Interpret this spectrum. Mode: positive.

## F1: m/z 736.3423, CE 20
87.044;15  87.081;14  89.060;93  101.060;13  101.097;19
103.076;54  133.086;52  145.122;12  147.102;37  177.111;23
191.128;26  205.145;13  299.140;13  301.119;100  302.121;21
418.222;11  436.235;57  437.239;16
Ranked ion formulas (unconfirmed): C33H54NO17+, score 0.22. Fragments with one fitting formula: 89.060 C4H9O2+, 87.044 C4H7O2+. Possible markers: 89.060 (polyethylene glycol unit). The spectrum may be mixed. RT 3.1 min.

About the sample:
Organism or sample type: Homo sapiens
MS platform: Bruker Impact II QqTOF
Method: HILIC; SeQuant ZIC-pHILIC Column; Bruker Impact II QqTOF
Clinical group: compensated NAFLD-related cirrhosis
Material: serum
Sample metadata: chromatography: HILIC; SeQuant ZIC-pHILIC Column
Data set: Cirrhosis-related metabolomics study
Accession: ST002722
